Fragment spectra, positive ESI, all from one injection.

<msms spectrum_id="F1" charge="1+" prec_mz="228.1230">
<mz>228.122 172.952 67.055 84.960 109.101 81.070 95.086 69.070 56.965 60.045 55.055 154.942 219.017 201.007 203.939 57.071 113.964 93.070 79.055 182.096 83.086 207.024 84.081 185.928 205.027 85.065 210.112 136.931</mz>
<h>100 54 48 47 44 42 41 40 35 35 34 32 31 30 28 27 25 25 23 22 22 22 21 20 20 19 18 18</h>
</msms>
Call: Neutral losses: H2O to 210.112. Small ions: 109.101 C8H13+, 95.086 C7H11+, 93.070 C7H9+, 85.065 C5H9O+, 84.081 C5H10N+, 83.086 C6H11+, 81.070 C6H9+, 79.055 C6H7+, 69.070 C5H9+, 67.055 C5H7+, 60.045 C2H6NO+, 57.071 C4H9+, 55.055 C4H7+. Commonly read as 84.081 (lysine or pipecolate immonium), though other structures fit. No formula scored well. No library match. RT 7.0 min.

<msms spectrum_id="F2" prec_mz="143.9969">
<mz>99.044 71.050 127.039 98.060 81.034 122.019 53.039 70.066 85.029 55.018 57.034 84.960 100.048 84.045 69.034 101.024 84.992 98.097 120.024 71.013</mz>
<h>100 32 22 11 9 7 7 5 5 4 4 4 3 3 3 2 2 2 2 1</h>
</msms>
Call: Small ions: 81.034 C5H5O+. No formula scored well. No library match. RT 7.1 min.

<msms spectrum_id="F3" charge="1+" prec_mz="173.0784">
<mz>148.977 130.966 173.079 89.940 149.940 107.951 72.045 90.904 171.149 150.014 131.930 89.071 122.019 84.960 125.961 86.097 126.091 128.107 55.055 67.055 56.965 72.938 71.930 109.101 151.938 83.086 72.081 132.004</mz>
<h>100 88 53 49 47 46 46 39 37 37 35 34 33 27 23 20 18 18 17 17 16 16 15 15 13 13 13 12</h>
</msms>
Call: No formula scored well. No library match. RT 6.9 min.

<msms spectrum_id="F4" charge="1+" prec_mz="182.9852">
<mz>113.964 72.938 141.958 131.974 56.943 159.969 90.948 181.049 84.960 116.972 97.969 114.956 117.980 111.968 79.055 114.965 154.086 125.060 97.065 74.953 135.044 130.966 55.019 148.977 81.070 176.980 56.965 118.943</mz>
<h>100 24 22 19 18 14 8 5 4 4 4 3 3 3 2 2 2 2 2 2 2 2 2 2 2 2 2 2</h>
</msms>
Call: Likely iron adduct ion: FeC5H7N2O2+. Confidence 0.76. RT 7.1 min.

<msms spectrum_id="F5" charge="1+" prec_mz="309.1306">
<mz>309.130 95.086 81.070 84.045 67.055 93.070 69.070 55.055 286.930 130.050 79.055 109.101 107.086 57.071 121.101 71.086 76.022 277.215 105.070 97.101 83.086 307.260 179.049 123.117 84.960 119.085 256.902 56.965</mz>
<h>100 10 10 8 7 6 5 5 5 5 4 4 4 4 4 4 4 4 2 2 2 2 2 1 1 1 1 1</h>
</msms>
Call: Ion formula probably C12H17N6O4+. This ion alone may not settle the call. Confidence 0.79. RT 6.9 min.
Peaks: 55.055 = C4H7+; 57.071 = C4H9+; 67.055 = C5H7+; 69.070 = C5H9+; 71.086 = C5H11+; 79.055 = C6H7+; 81.070 = C6H9+; 83.086 = C6H11+; 84.045 = C4H6NO+; 93.070 = C7H9+; 95.086 = C7H11+; 97.101 = C7H13+; 105.070 = C8H9+; 107.086 = C8H11+; 109.101 = C8H13+; 130.050 = C5H8NO3+; 309.130 = precursor

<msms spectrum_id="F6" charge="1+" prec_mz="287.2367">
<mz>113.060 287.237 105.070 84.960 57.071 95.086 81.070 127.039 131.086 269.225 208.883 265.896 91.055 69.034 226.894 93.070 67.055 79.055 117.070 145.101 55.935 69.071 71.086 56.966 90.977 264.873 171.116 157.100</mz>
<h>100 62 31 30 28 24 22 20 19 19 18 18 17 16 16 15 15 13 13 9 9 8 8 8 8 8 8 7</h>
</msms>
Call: Composition C20H31O+; not identified further. RT 6.9 min.

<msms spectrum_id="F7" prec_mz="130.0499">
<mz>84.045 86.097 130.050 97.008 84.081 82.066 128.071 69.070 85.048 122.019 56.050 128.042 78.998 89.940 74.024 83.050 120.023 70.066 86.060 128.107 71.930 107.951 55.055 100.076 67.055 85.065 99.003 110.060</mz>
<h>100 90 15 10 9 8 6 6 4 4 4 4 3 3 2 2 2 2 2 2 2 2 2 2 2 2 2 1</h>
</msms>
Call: [M+H]+ of C5H7NO3; probably Pyroglutamic acid, O=C1CCC(C(=O)O)N1 or a near isomer. Confidence 0.77. RT 7.0 min.
Peaks: 56.050 = C3H6N+; 84.045 = C4H6NO+; 130.050 = precursor
Structure candidates for C5H7NO3 [M+H]+, most likely first: Pyroglutamic acid, O=C1CCC(C(=O)O)N1 0.42; 4-hydroxy-2,3-dihydro-1H-pyrrole-2-carboxylic acid, O=C(O)C1CC(O)=CN1 0.03; not listed 0.55

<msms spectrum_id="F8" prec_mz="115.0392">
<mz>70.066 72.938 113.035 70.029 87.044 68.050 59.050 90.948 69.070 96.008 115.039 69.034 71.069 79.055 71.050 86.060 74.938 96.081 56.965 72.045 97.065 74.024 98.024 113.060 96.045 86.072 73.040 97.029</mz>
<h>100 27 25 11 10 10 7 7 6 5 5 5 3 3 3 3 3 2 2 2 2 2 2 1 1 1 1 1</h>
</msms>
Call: Neutral losses: CO to 87.044. Small ions: 87.044 C4H7O2+, 70.029 C3H4NO+, 59.050 C3H7O+. No formula scored well. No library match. RT 7.0 min.

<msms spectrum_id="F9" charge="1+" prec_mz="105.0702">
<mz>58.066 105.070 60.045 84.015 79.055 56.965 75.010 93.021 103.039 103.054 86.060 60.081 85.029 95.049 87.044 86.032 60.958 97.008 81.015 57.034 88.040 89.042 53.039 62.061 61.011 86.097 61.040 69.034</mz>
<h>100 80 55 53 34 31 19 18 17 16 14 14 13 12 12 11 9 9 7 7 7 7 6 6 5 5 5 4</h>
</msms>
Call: Ion formula probably C8H9+. May be an in-source fragment. Much of the strong signal is not assigned to this ion. RT 7.0 min.

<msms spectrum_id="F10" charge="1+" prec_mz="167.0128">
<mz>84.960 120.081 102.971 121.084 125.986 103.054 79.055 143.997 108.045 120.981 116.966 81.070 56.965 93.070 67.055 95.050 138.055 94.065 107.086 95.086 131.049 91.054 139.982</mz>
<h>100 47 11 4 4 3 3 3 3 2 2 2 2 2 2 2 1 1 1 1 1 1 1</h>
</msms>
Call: Likely calcium adduct ion: CaC5H7N2O2+. Confidence 0.86. RT 7.0 min.

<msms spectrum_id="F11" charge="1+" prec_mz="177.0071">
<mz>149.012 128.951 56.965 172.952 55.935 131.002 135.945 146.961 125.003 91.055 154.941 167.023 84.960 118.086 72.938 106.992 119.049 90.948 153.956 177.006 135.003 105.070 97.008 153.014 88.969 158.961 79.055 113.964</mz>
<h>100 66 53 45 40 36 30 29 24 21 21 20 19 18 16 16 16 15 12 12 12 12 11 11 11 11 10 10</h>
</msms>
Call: Likely iron adduct ion: FeC2H9N4O2+. Confidence 0.94. RT 7.1 min.

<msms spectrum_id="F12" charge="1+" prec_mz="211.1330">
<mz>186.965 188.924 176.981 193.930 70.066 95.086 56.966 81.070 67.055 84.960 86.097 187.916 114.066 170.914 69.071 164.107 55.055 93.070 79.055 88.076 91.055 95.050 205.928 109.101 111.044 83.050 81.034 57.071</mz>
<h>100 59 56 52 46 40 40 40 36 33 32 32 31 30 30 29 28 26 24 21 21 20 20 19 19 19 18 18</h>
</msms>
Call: Small ions: 109.101 C8H13+, 95.086 C7H11+, 95.050 C6H7O+, 93.070 C7H9+, 91.055 C7H7+, 88.076 C4H10NO+, 86.097 C5H12N+, 83.050 C5H7O+, 81.070 C6H9+, 81.034 C5H5O+, 79.055 C6H7+, 69.071 C5H9+, 67.055 C5H7+, 57.071 C4H9+, 55.055 C4H7+. Commonly read as 91.055 (benzyl or tropylium), 86.097 (leucine or isoleucine immonium), though other structures fit. No formula scored well. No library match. RT 6.9 min.

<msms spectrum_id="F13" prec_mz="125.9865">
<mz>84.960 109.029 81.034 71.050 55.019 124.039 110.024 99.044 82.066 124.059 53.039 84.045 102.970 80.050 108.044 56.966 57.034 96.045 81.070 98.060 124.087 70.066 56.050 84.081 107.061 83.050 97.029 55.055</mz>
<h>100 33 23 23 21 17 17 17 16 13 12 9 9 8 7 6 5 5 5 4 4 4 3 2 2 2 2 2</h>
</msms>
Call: No formula scored well. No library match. RT 7.1 min.

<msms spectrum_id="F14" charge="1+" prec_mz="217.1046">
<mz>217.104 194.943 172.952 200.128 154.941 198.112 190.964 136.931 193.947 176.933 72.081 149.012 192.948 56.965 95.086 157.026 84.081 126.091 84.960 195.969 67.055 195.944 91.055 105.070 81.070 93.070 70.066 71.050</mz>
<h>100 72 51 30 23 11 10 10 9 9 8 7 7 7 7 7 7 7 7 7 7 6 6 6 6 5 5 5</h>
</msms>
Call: Likely inorganic or metal-containing ion. A better scan would help confirm this. Confidence 0.78. RT 7.1 min.

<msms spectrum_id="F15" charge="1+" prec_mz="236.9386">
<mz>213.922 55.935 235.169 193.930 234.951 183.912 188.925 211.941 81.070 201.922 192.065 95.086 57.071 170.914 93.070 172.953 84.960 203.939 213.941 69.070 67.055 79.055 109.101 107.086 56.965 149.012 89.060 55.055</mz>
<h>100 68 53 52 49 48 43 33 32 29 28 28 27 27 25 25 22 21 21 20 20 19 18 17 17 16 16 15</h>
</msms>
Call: Likely inorganic or metal-containing ion. Confidence 0.80. RT 6.9 min.

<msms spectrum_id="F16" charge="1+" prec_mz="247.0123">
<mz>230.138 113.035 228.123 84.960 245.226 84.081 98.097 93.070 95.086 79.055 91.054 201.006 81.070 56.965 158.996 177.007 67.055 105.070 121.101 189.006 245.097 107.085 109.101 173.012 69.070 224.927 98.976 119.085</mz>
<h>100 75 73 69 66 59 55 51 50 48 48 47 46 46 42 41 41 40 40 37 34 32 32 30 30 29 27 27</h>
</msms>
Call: Neutral losses: CH2O2 to 201.006, C2H2O3 to 173.012, C6H10O5 to 84.960. Small ions: 113.035 C4H5N2O2+, 67.055 C5H7+. No formula scored well. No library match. RT 7.0 min.

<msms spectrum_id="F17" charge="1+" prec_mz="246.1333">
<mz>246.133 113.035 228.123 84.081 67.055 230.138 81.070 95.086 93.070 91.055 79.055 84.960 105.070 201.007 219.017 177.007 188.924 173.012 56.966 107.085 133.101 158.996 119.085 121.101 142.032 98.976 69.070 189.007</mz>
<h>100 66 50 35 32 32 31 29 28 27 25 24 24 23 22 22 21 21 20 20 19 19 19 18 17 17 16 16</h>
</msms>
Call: Ion formula probably C11H20NO5+. This ion alone may not settle the call. Confidence 0.88. RT 7.0 min.
Peaks: 67.055 = C5H7+; 69.070 = C5H9+; 79.055 = C6H7+; 81.070 = C6H9+; 84.081 = C5H10N+; 91.055 = C7H7+; 93.070 = C7H9+; 95.086 = C7H11+; 105.070 = C8H9+; 107.085 = C8H11+; 119.085 = C9H11+; 121.101 = C9H13+; 133.101 = C10H13+; 228.123 = C11H18NO4+; 246.133 = precursor

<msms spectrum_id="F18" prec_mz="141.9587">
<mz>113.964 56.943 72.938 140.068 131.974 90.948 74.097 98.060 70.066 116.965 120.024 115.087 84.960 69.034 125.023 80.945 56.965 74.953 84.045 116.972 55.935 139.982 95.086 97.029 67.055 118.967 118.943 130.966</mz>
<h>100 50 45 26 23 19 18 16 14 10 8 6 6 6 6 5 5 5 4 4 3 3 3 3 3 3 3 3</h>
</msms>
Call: Likely iron adduct ion: FeC3H4NO2+. Confidence 0.97. RT 6.9 min.

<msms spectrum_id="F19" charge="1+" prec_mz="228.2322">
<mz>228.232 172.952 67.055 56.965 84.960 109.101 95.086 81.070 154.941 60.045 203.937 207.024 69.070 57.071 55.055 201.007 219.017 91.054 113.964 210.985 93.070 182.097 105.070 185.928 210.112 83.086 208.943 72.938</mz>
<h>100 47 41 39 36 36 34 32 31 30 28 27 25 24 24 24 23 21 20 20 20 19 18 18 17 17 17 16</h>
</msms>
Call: Ion formula probably C14H30NO+. RT 7.1 min.

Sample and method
Sample origin: Mus musculus
Acquired on: Q Exactive Plus
Strain: C3H/HeJ
Material: oesophagus
Treatment: infected, benznidazole
Time: 17 days after infection
Health: acute Chagas disease
Method: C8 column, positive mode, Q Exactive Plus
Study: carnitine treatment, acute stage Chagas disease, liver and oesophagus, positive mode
